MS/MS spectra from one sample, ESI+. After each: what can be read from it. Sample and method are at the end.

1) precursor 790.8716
296.331	1	C20H42N+
520.580	1	C36H74N+
534.597	12	C37H76N+
535.599	1
538.591	1	C36H76NO+
562.627	1	C39H80N+
772.862	4	C54H110N+ loss of H2O
773.867	1
790.872	100	C54H112NO+ (precursor)
-> Tentatively N,N-dioctadecyloctadecan-1-amine oxide, CCCCCCCCCCCCCCCCCC[N+]([O-])(CCCCCCCCCCCCCCCCCC)CCCCCCCCCCCCCCCCCC or a related isomer (C54H111NO, [M+H]+). Confidence 0.60. Eluted at 1797 s.
Candidates for C54H111NO [M+H]+, with the chance of each: N,N-dioctadecyloctadecan-1-amine oxide, CCCCCCCCCCCCCCCCCC[N+]([O-])(CCCCCCCCCCCCCCCCCC)CCCCCCCCCCCCCCCCCC (0.60) | something else (0.40)

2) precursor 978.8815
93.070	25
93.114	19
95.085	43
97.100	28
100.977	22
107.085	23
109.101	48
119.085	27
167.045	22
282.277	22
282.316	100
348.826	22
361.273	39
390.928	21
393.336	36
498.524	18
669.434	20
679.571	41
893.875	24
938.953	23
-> Fragments with one fitting formula: 119.085 C9H11+, 109.101 C8H13+, 107.085 C8H11+, 95.085 C7H11+, 93.070 C7H9+. No confident formula. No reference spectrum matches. Eluted at 1799 s.

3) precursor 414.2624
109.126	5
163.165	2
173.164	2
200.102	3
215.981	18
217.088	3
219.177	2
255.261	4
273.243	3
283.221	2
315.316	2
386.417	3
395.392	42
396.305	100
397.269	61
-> Composition C25H36NO4+; not identified further. A better scan would help confirm this. Much of the strong signal is not assigned to this ion. Eluted at 1800 s.

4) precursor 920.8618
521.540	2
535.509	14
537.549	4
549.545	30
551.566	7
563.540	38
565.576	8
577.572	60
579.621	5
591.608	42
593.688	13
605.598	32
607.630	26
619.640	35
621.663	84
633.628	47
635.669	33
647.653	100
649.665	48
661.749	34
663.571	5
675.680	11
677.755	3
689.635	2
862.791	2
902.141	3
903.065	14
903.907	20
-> Ion formula probably C58H114NO6+. Eluted at 1800 s.

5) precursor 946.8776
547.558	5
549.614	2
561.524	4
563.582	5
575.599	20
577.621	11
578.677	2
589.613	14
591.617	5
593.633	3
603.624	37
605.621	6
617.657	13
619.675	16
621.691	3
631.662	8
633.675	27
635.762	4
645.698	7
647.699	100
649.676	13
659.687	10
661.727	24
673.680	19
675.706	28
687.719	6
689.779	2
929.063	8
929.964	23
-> Ion formula probably C60H116NO6+. Eluted at 1802 s.

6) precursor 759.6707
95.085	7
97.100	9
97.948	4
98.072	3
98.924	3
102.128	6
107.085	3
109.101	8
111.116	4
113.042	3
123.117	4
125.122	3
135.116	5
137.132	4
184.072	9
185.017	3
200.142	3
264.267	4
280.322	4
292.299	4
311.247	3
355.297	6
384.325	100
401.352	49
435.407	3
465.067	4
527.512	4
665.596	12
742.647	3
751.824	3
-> Fragments with one fitting formula: 135.116 C10H15+, 109.101 C8H13+, 102.128 C6H16N+, 97.100 C7H13+, 95.085 C7H11+. Tentative formulas, best first: C44H92N2O5P+ 0.08. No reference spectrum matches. Eluted at 1802 s.

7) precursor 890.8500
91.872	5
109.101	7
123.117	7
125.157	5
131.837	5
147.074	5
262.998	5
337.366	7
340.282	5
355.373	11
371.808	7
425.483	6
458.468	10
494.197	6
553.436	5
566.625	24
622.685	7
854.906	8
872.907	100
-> Ion formula probably C57H112NO5+. Eluted at 1802 s.

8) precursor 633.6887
95.085	9	C7H11+
97.101	100	C7H13+
99.116	5	C7H15+
109.101	6	C8H13+
111.116	71	C8H15+
113.132	3
123.116	3
125.132	26	C9H17+
127.147	3
139.148	5	C10H19+
141.163	3
153.164	2
326.378	12
327.381	4
409.440	21	C28H57O+
423.455	22	C29H59O+
437.471	23	C30H61O+ loss of C14H28
451.487	4	C31H63O+ loss of C13H26
633.693	25	C44H89O+ (precursor)
-> Ion C44H89O+, likely [M+H]+ of C44H88O; structure open. Confidence 0.86. Eluted at 1803 s.
Candidates for C44H88O [M+H]+, with the chance of each: 2-dotetracontyloxirane, CCCCCCCCCCCCCCCCCCCCCCCCCCCCCCCCCCCCCCCCCCC1CO1 (0.04) | tetratetracontan-22-one, CCCCCCCCCCCCCCCCCCCCCCC(=O)CCCCCCCCCCCCCCCCCCCCC (0.04) | something else (0.92)

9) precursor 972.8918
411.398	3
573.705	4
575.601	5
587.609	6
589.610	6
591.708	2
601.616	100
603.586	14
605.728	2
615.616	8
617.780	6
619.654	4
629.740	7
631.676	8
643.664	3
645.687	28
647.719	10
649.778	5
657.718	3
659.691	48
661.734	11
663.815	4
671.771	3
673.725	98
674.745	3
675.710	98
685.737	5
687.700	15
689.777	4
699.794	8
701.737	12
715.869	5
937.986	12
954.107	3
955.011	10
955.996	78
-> Composition C62H118NO6+; not identified further. Eluted at 1804 s.

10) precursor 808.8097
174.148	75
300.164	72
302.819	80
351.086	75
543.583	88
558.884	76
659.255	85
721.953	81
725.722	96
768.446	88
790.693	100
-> Ion formula probably C52H106NO4+. A better scan would help confirm this. Eluted at 1805 s.

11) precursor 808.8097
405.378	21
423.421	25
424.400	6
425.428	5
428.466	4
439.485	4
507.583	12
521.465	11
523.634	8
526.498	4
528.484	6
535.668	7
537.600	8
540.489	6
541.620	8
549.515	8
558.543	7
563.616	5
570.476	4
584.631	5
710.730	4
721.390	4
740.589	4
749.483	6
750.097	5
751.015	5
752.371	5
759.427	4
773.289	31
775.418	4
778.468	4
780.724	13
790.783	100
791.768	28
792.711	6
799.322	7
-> Ion formula probably C52H106NO4+. A better scan would help confirm this. Eluted at 1806 s.

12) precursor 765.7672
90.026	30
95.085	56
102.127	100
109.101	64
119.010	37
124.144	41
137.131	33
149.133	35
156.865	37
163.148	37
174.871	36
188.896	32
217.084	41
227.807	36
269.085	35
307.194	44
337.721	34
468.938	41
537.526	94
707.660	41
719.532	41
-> Ion formula probably C50H101O4+. A better scan would help confirm this. Eluted at 1806 s.

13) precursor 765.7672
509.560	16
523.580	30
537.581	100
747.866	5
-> Ion formula probably C50H101O4+. A better scan would help confirm this. Eluted at 1806 s.

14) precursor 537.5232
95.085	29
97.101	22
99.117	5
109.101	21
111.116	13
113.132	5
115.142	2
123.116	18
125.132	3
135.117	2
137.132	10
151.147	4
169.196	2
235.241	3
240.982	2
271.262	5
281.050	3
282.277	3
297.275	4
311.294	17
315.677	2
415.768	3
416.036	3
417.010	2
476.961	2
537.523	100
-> Tentative formulas, best first: C35H69O3+ 0.67. Top candidate: [M+H]+ of C35H68O3. If C35H69O3+: fragment formulas: 311.294 C20H39O2+, 271.262 C17H35O2+, 235.241 C17H31+, 151.147 C11H19+, 137.132 C10H17+, 135.117 C10H15+, 125.132 C9H17+, 123.116 C9H15+, 113.132 C8H17+, 111.116 C8H15+, 109.101 C8H13+, 99.117 C7H15+, 97.101 C7H13+, 95.085 C7H11+. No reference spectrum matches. Eluted at 1808 s.

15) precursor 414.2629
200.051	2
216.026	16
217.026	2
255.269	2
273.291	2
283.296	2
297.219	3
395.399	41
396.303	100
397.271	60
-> Composition C25H36NO4+; not identified further. A better scan would help confirm this. Much of the strong signal is not assigned to this ion. Eluted at 1808 s.

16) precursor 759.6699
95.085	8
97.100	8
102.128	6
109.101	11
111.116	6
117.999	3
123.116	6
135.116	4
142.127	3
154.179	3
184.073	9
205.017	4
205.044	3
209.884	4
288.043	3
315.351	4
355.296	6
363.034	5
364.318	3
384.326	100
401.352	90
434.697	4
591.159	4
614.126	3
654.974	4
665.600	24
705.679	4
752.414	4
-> Fragments with one fitting formula: 123.116 C9H15+, 111.116 C8H15+, 109.101 C8H13+, 102.128 C6H16N+, 97.100 C7H13+, 95.085 C7H11+. No confident formula. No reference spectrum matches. Eluted at 1809 s.

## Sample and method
Source given for the study: soil microbial community
Mass spectrometer: LTQ Orbitrap Velos Pro
Sample metadata: method: LC-MS/MS positive mode, reversed-phase lipidomics; treatment: rewetting with water to 19% gravimetric water; time: 20 min after wet-up; material: arid grassland soil
Project: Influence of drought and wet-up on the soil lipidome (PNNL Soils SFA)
